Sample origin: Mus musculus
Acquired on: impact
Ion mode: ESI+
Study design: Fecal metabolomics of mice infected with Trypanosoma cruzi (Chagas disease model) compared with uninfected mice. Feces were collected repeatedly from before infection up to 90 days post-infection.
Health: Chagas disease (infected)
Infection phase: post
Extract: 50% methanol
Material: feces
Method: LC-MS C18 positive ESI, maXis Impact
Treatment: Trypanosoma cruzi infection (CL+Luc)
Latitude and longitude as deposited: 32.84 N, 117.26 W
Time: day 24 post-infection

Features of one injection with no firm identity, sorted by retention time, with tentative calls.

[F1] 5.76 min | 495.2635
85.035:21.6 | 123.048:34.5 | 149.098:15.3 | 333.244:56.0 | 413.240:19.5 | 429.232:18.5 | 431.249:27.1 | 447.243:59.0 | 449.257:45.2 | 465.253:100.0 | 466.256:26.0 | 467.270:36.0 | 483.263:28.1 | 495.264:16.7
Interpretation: Neutral losses: CO to 467.270, CH2O to 465.253, CH2O2 to 449.257, CH2O2 + H2O to 431.249. No formula scored well. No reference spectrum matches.

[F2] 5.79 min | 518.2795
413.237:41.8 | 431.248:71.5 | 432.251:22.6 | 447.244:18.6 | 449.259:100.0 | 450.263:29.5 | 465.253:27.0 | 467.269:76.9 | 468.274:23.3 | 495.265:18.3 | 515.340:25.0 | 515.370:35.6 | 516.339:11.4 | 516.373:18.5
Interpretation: Ranked ion formulas (unconfirmed): C28H40NO8+ (score 0.13, explains 71%). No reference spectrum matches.

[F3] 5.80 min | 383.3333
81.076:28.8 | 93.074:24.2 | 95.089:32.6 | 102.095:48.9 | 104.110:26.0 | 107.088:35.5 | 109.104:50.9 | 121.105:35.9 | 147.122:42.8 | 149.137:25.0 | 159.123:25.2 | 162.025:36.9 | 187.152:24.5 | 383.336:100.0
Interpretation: Best ion formula, uncertain: C27H43O+. Some main peaks are unassigned, so the spectrum may be mixed.

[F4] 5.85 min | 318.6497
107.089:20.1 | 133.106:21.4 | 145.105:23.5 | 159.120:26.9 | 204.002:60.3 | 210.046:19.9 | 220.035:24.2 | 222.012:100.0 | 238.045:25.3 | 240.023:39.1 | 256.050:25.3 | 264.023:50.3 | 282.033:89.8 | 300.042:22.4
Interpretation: No formula scored well. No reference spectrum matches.

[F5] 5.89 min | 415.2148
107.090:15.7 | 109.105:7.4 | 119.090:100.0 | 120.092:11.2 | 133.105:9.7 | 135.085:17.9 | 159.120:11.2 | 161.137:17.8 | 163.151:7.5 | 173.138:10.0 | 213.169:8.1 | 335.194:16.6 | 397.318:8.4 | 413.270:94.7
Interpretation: Best ion formula, uncertain: C24H31O6+. Some main peaks are unassigned, so the spectrum may be mixed.

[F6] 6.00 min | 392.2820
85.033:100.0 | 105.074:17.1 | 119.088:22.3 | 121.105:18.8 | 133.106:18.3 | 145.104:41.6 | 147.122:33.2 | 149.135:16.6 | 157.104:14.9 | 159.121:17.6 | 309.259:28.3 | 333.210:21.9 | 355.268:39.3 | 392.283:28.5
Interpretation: Best ion formula, uncertain: C23H38NO4+. This scan alone may not settle the call. Some main peaks are unassigned, so the spectrum may be mixed.

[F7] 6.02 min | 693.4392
621.419:10.9 (C30H62NaO11+ (loss of C3H4O2)) | 622.420:3.2 | 623.426:1.1 | 693.440:100.0 (precursor)
Interpretation: Best ion formula, uncertain: C33H66NaO13+. This ion alone may not settle the call.

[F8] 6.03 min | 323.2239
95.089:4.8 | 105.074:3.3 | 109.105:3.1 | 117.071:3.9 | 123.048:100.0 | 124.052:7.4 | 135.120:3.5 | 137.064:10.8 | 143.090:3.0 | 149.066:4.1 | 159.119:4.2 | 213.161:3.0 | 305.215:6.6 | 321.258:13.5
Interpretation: Ion formula C19H31O4+; adduct and structure open. This scan alone may not settle the call. Some main peaks are unassigned, so the spectrum may be mixed.

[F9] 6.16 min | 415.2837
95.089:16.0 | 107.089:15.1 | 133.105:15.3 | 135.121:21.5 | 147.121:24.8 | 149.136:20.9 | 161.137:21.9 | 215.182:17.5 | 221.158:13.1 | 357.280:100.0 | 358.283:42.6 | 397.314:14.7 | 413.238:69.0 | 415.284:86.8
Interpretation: Ion formula C24H40NaO4+; adduct and structure open. This scan alone may not settle the call. Some main peaks are unassigned, so the spectrum may be mixed.

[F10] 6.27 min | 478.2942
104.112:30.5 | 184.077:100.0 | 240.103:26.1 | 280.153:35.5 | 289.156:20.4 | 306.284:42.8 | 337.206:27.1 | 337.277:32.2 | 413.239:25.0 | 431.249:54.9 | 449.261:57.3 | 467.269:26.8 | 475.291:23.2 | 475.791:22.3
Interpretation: Ion formula C23H45NO7P+; adduct and structure open. This scan alone may not settle the call.

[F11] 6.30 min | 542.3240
86.101:7.4 | 104.111:32.1 | 120.085:3.2 | 146.986:24.1 (C4H4O4P+) | 166.090:8.9 | 184.077:14.7 (C12H10NO+) | 337.277:14.7 (C21H37O3+) | 338.280:4.2 | 339.274:3.3 | 483.251:100.0 (C23H41NaO7P+ (loss of C3H9N)) | 484.255:28.2 | 504.350:3.2 | 505.326:3.1 | 542.325:18.8 (precursor)
Interpretation: C26H50NNaO7P+; most likely C26H50NO7P as [M+Na]+. No structure assigned.

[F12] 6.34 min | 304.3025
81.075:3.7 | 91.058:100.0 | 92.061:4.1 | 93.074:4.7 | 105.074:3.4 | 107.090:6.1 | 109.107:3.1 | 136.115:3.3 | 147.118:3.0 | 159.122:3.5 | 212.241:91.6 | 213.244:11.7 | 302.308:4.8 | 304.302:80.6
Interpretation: Best ion formula, uncertain: C21H38N+. This scan alone may not settle the call. Some main peaks are unassigned, so the spectrum may be mixed.

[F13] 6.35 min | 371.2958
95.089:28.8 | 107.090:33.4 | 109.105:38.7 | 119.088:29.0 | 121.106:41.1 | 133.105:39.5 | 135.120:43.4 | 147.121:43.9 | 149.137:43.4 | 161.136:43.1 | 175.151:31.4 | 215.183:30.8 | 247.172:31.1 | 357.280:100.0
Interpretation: C25H39O2+; most likely C25H42O4 as [M+H-2H2O]+. No structure assigned. Some main peaks are unassigned, so the spectrum may be mixed.

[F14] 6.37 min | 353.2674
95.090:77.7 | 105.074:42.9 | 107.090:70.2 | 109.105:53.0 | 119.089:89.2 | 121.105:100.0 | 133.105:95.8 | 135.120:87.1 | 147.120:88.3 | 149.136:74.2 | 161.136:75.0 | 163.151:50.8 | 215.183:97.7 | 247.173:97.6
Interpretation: Best ion formula, uncertain: C21H37O4+. Some main peaks are unassigned, so the spectrum may be mixed.

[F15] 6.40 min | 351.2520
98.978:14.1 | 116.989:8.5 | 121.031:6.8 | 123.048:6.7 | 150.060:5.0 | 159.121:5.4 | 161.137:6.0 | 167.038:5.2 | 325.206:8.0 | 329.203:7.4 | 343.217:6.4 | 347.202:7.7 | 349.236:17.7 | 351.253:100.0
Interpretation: Best ion formula, uncertain: C19H36NaO4+. This ion alone may not settle the call.

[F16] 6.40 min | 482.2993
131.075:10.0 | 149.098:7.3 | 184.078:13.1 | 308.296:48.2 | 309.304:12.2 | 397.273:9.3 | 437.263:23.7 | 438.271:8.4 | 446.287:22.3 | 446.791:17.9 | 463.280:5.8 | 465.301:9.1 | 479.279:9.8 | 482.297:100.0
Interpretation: No formula scored well. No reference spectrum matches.

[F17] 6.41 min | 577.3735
95.090:9.0 | 109.067:15.6 | 141.021:55.4 | 146.065:11.6 | 159.033:12.8 | 174.056:12.8 | 257.193:29.8 (C18H25O+) | 271.208:13.0 (C19H27O+) | 355.264:12.2 (C24H35O2+) | 365.324:10.9 (C27H41+) | 383.334:100.0 (C27H43O+) | 384.337:32.1 | 401.343:32.4 (C27H45O2+) | 402.348:12.4
Interpretation: C33H53O8+; most likely C33H52O8 as [M+H]+. No structure assigned.

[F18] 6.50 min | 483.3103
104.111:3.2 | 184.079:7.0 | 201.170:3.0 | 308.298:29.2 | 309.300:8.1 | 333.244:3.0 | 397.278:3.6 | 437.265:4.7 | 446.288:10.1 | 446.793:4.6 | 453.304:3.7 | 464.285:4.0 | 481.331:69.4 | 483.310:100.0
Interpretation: Best ion formula, uncertain: C28H44NaO5+. This ion alone may not settle the call.

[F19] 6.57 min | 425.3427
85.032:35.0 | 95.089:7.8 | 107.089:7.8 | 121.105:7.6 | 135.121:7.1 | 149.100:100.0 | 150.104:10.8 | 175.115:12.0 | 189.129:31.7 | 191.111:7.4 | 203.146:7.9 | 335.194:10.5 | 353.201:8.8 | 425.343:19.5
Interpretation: Best ion formula, uncertain: C29H45O2+. Some main peaks are unassigned, so the spectrum may be mixed.

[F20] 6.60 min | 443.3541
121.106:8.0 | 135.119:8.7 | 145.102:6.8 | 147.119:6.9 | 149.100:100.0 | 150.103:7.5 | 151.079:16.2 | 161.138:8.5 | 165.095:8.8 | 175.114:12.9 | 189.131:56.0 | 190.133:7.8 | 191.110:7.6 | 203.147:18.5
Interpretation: Best ion formula, uncertain: C29H47O3+. This ion alone may not settle the call. Some main peaks are unassigned, so the spectrum may be mixed.

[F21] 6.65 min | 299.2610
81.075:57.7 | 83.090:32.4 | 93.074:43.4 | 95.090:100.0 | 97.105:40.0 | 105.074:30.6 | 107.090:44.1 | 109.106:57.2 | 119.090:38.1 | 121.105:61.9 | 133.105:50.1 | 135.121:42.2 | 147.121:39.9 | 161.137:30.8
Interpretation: Best ion formula, uncertain: C18H35O3+. This scan alone may not settle the call. Some main peaks are unassigned, so the spectrum may be mixed.

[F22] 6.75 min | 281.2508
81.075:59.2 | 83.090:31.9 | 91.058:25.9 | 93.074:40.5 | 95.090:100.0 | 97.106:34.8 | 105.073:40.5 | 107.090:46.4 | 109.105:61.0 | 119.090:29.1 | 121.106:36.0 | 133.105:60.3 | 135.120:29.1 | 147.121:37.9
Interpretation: Ion formula C18H33O2+; adduct and structure open. Some main peaks are unassigned, so the spectrum may be mixed.

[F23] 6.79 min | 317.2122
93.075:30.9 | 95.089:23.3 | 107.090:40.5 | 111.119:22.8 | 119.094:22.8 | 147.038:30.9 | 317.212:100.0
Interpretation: Ion formula C20H29O3+; adduct and structure open. This scan alone may not settle the call. Some main peaks are unassigned, so the spectrum may be mixed.

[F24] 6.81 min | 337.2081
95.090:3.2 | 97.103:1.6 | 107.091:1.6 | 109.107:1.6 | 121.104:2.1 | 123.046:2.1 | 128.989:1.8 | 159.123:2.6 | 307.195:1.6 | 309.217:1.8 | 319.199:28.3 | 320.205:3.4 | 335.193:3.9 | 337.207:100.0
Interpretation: Neutral losses: H2O to 319.199. Ranked ion formulas (unconfirmed): C15H34N2O2PS+ (score 0.42, explains 59%). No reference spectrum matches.

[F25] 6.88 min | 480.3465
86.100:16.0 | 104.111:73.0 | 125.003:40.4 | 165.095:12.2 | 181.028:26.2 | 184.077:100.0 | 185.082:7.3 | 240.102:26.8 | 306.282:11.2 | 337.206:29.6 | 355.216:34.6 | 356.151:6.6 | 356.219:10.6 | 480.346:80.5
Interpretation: Ion formula C24H51NO6P+; adduct and structure open. This scan alone may not settle the call.

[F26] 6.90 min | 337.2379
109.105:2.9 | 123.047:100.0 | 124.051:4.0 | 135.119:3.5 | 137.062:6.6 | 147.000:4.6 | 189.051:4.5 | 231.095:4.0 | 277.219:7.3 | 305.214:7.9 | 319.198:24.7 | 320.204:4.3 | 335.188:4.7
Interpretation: Best ion formula, uncertain: C20H33O4+. Some main peaks are unassigned, so the spectrum may be mixed.

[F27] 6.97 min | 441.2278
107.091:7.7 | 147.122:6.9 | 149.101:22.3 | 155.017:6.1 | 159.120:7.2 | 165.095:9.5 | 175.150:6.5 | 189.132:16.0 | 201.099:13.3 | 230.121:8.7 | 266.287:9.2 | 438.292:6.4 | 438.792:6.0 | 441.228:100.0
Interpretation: Ion formula C24H34NaO6+; adduct and structure open. This scan alone may not settle the call.

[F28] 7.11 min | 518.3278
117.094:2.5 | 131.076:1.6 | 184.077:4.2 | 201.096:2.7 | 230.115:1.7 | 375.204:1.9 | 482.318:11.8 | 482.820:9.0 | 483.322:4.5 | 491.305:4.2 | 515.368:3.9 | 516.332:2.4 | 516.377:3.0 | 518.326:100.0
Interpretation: Best ion formula, uncertain: C26H49NO7P+. This scan alone may not settle the call.

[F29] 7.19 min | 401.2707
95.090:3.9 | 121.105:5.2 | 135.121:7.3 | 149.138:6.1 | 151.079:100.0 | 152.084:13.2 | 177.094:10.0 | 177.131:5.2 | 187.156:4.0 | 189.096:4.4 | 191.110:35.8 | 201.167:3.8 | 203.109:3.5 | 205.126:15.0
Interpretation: Best ion formula, uncertain: C25H37O4+. This scan alone may not settle the call. Some main peaks are unassigned, so the spectrum may be mixed.
